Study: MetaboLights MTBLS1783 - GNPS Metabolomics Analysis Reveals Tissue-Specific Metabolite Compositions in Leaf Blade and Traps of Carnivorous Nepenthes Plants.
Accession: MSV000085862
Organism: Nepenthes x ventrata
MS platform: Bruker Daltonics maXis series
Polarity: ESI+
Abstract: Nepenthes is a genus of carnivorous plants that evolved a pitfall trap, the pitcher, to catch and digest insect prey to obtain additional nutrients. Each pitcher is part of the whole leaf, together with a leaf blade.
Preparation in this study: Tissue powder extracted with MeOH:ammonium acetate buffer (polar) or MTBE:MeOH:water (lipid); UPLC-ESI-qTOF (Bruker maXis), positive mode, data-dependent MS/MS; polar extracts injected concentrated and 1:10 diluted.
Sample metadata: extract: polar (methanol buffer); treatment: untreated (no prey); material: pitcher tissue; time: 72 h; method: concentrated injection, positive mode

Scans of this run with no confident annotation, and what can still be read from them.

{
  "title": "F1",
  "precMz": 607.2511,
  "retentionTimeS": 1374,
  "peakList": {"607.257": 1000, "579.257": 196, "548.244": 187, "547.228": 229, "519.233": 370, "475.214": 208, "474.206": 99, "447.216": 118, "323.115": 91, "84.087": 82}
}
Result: Best ion formula, uncertain: C35H35N4O6+.
Peaks:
607.257 C35H35N4O6+ precursor
579.257 C34H35N4O5+ (CO lost)
475.214 C30H27N4O2+
474.206 C32H28NO3+

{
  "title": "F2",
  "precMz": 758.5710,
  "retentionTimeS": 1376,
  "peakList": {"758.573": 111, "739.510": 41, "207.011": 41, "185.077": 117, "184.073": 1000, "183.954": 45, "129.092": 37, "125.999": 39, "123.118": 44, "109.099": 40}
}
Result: Tentatively the lipid PC 34:2 (C42H80NO8P, [M+H]+). This scan alone may not settle the call.
Peaks:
758.573 C42H81NO8P+ precursor
184.073 C5H15NO4P+

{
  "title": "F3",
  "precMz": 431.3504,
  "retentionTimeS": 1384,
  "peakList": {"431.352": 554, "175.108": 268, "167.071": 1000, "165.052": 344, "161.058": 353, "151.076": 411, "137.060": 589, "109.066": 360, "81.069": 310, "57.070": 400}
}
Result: Best ion formula, uncertain: C28H47O3+.

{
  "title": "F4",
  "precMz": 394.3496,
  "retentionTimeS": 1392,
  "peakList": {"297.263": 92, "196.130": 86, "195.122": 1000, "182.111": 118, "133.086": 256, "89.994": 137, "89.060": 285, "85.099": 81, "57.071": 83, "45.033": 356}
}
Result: Best ion formula, uncertain: C21H48NO5+.
Ranked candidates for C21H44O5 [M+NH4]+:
2-[2-[2-(2-tridecoxyethoxy)ethoxy]ethoxy]ethanol, CCCCCCCCCCCCCOCCOCCOCCOCCO, p=0.38
not listed, p=0.62
Peaks:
195.122 C8H19O5+
57.071 C4H9+
45.033 C2H5O+

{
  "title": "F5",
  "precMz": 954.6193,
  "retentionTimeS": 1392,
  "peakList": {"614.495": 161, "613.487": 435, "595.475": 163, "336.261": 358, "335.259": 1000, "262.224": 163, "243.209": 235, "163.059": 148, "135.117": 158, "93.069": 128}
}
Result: Low-mass fragments fit 135.117 C10H15+, 93.069 C7H9+.

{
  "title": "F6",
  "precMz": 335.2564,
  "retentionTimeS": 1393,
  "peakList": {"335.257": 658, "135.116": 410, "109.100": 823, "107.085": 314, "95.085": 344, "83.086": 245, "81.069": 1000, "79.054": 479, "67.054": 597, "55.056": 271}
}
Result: C21H35O3+; most likely C21H34O3 as [M+H]+. No structure assigned.
Peaks:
335.257 C21H35O3+ precursor
135.116 C10H15+
107.085 C8H11+
95.085 C7H11+
83.086 C6H11+
81.069 C6H9+
79.054 C6H7+
67.054 C5H7+

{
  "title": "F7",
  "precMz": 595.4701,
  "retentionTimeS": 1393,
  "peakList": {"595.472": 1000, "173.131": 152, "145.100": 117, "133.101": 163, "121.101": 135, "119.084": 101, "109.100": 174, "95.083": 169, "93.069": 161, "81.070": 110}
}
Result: Best ion formula, uncertain: C39H63O4+.

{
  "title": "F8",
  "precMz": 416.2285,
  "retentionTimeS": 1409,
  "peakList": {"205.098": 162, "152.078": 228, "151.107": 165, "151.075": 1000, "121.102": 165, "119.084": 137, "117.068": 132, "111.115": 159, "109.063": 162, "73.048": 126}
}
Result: Low-mass fragments fit 151.107 C5H15N2O3+.

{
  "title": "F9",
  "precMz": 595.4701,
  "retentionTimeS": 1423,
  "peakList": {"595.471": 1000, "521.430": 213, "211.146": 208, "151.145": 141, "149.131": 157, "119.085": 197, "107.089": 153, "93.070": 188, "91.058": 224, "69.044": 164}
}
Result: Best ion formula, uncertain: C39H63O4+.

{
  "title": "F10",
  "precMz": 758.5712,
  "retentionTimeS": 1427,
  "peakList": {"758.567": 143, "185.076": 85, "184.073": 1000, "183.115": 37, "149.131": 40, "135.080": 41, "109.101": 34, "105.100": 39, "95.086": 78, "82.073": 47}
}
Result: Probably PC 34:2, C42H80NO8P, as [M+H]+. This scan alone may not settle the call.
Peaks:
758.567 C42H81NO8P+ precursor
184.073 C5H15NO4P+
135.080 C9H11O+
95.086 C7H11+

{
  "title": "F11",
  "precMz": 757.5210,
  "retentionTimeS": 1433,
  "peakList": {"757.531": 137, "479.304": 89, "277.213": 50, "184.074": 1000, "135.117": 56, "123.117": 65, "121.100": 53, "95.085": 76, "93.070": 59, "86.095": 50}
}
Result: Low-mass fragments fit 135.117 C10H15+, 123.117 C9H15+, 121.100 C9H13+, 95.085 C7H11+, 93.070 C7H9+.

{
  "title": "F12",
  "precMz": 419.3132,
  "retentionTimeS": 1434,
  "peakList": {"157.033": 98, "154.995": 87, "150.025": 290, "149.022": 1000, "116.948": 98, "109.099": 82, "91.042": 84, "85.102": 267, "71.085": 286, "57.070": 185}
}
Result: Tentatively Maxacalcitol, C=C1C(=CC=C2CCCC3(C)C2CCC3C(C)OCCC(C)(C)O)CC(O)CC1O (C26H42O4, [M+H]+). Class: Benzene and substituted derivatives.
Ranked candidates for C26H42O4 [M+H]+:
Maxacalcitol, C=C1C(=CC=C2CCCC3(C)C2CCC3C(C)OCCC(C)(C)O)CC(O)CC1O, p=0.58
Diisononyl phthalate, CC(C)CCCCCCOC(=O)c1ccccc1C(=O)OCCCCCCC(C)C, p=0.03
not listed, p=0.39
Peaks:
149.022 C8H5O3+
85.102 C6H13+
71.085 C5H11+
57.070 C4H9+

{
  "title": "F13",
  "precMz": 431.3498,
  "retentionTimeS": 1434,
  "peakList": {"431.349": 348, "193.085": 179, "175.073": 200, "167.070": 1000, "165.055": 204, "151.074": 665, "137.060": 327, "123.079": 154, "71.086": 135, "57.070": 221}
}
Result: Best ion formula, uncertain: C28H47O3+.
Ranked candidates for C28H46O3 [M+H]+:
CC(=CCC1=C(O)C(C)=C(C)C(=O)C1=O)CCCC(C)CCCC(C)CCCC(C)C, p=0.09
CC1=C(C)C2=C(CCC(C)(CCCC(C)CCCC(C)CCCC(C)C)O2)C(=O)C1=O, p=0.07
COC1=C(CC=C(C)CCCC(C)CCCC(C)CCCC(C)C)C(=O)C(C)=CC1=O, p=0.04
Cc1c(O)cc2c(c1C)OC(C)(CCCC(C)CCCC(C)CCCC(C)C)CC2=O, p=0.03
not listed, p=0.77
Peaks:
431.349 C28H47O3+ precursor
193.085 C11H13O3+
167.070 C9H11O3+
165.055 C9H9O3+
151.074 C9H11O2+
137.060 C8H9O2+
71.086 C5H11+
57.070 C4H9+

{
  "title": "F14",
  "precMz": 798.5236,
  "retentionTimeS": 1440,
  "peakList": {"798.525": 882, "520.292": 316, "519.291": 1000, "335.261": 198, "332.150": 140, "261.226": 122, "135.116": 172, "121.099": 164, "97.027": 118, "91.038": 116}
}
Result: Low-mass fragments fit 135.116 C10H15+.

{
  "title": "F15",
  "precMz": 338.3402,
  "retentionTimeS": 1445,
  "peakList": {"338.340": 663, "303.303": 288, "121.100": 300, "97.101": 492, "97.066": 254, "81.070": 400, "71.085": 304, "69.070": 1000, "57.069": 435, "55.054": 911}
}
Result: Tentatively the lipid FA 22:1 amide (C22H43NO, [M+H]+).
Peaks:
338.340 C22H44NO+ precursor
303.303 C22H39+ (H2O + NH3 lost)
121.100 C9H13+
97.101 C7H13+
97.066 C6H9O+
81.070 C6H9+
71.085 C5H11+
69.070 C5H9+
57.069 C4H9+
55.054 C4H7+

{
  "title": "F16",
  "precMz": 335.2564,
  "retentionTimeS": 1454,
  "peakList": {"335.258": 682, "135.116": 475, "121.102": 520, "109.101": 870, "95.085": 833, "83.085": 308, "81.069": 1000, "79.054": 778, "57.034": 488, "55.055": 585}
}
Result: Low-mass fragments fit 135.116 C10H15+, 109.101 C8H13+, 95.085 C7H11+, 83.085 C6H11+, 81.069 C6H9+, 79.054 C6H7+, 57.034 C3H5O+, 55.055 C4H7+.

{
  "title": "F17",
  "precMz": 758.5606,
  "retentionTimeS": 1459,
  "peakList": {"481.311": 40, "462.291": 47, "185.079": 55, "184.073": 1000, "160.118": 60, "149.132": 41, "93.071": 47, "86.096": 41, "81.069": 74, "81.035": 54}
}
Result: Tentatively the lipid PC 34:2 (C42H80NO8P, [M+H]+).
Peaks:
185.079 C9H13O4+
184.073 C5H15NO4P+
149.132 C11H17+
86.096 C5H12N+
81.069 C6H9+

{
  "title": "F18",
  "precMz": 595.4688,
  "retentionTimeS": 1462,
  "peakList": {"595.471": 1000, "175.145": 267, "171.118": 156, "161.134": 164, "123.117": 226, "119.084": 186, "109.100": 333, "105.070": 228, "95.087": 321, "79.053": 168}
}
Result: Best ion formula, uncertain: C39H63O4+.

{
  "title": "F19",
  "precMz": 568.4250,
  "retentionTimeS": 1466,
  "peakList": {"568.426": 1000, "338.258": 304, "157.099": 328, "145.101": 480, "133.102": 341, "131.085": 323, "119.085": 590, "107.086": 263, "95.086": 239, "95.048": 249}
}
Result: Low-mass fragments fit 145.101 C11H13+, 133.102 C10H13+, 131.085 C10H11+, 119.085 C9H11+, 107.086 C8H11+, 95.086 C7H11+.

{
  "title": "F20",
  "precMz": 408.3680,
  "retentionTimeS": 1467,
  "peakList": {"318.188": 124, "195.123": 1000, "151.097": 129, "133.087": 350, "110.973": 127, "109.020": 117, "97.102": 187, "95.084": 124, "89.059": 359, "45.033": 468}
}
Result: Best ion formula, uncertain: C22H50NO5+. This scan alone may not settle the call.
Ranked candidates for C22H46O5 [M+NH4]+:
2-[2-[2-(2-tetradecoxyethoxy)ethoxy]ethoxy]ethanol, CCCCCCCCCCCCCCOCCOCCOCCOCCO, p=0.29
not listed, p=0.71
Peaks:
195.123 C8H19O5+
151.097 C6H15O4+
97.102 C7H13+
95.084 C7H11+
45.033 C2H5O+

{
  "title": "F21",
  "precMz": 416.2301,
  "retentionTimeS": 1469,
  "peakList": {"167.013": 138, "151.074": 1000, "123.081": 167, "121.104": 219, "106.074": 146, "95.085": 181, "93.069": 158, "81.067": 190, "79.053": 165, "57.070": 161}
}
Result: Low-mass fragments fit 95.085 C7H11+, 57.070 C4H9+.

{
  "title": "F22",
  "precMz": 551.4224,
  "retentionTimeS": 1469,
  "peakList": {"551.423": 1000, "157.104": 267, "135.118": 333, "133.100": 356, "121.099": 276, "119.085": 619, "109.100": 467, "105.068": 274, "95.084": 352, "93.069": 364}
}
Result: Best ion formula, uncertain: C40H55O+. This scan alone may not settle the call.

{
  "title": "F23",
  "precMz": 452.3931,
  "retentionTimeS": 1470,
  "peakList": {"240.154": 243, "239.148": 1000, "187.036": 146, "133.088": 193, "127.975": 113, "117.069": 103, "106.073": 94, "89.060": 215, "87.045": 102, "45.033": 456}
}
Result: C24H54NO6+; most likely C24H50O6 as [M+NH4]+. No structure assigned. This scan alone may not settle the call.
Ranked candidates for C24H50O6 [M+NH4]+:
CCCCCCCCCCCCCCOCCOCCOCCOCCOCCO, p=0.39
CCCCCCCOCCOCCOCCOCCOCCOCCCCCCC, p=0.05
not listed, p=0.56
Peaks:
239.148 C10H23O6+
117.069 C9H9+
45.033 C2H5O+

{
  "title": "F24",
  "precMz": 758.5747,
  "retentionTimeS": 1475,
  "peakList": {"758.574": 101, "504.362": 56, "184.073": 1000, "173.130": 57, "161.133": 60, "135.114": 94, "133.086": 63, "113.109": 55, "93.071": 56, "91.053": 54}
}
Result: Tentatively the lipid SM 36:4;O3 (C41H77N2O7P, [M+NH4]+).
Peaks:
758.574 C41H81N3O7P+ precursor
184.073 C5H15NO4P+
161.133 C12H17+
135.114 C5H15N2O2+
93.071 C7H9+
91.053 C7H7+

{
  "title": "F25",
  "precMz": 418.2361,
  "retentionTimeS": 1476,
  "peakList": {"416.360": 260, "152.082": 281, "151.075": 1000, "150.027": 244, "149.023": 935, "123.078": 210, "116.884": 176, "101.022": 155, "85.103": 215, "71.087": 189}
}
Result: No annotation.

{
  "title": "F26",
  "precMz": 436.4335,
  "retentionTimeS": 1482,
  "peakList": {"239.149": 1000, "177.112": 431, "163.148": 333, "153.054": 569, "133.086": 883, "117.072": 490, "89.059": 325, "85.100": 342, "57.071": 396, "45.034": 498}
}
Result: Low-mass fragments fit 163.148 C12H19+, 89.059 C4H9O2+, 57.071 C4H9+, 45.034 C2H5O+.

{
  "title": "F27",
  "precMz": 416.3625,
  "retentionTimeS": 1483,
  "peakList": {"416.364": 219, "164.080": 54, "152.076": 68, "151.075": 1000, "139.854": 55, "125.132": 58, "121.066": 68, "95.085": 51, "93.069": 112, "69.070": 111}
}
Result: Low-mass fragments fit 125.132 C9H17+, 95.085 C7H11+, 69.070 C5H9+.

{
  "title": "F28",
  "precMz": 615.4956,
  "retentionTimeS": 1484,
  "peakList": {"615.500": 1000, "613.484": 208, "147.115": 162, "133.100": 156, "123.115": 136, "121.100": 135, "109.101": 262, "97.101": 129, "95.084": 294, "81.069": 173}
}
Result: Best ion formula, uncertain: C39H67O5+.
Peaks:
615.500 C39H67O5+ precursor
133.100 C10H13+
121.100 C9H13+
109.101 C8H13+
97.101 C7H13+
95.084 C7H11+
81.069 C6H9+

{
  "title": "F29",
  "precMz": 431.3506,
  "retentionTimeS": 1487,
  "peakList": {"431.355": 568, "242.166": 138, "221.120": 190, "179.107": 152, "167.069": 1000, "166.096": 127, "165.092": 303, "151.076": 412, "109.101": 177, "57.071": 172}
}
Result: Low-mass fragments fit 165.092 C10H13O2+, 151.076 C9H11O2+, 109.101 C8H13+, 57.071 C4H9+.

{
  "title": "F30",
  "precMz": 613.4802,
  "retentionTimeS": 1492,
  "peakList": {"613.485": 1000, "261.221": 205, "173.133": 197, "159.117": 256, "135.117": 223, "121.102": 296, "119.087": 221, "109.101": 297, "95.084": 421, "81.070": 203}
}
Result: Best ion formula, uncertain: C39H65O5+.
Peaks:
613.485 C39H65O5+ precursor
261.221 C18H29O+
173.133 C13H17+
159.117 C12H15+
135.117 C10H15+
121.102 C9H13+
109.101 C8H13+
95.084 C7H11+
81.070 C6H9+

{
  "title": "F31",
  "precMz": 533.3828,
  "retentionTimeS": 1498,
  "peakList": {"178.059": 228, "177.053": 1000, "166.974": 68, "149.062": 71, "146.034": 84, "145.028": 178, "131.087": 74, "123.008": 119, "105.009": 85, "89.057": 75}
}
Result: Best ion formula, uncertain: C32H53O6+. Some main peaks are unassigned, so the spectrum may be mixed.

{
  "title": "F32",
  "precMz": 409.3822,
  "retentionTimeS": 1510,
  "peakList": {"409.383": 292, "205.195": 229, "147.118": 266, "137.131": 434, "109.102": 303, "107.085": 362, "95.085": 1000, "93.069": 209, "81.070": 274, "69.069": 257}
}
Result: Best ion formula, uncertain: C30H49+.
Peaks:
409.383 C30H49+ precursor
205.195 C15H25+
147.118 C11H15+
109.102 C8H13+
107.085 C8H11+
95.085 C7H11+
93.069 C7H9+
81.070 C6H9+
69.069 C5H9+

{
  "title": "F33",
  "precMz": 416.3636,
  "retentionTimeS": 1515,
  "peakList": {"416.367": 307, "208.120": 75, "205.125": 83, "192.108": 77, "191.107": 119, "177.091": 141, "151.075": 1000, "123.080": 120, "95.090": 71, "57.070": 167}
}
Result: Low-mass fragments fit 57.070 C4H9+.

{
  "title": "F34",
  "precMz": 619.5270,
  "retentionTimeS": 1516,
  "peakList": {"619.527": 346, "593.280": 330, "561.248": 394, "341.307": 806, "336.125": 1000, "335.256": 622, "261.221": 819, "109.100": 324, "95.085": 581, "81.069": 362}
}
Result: Best ion formula, uncertain: C39H71O5+.
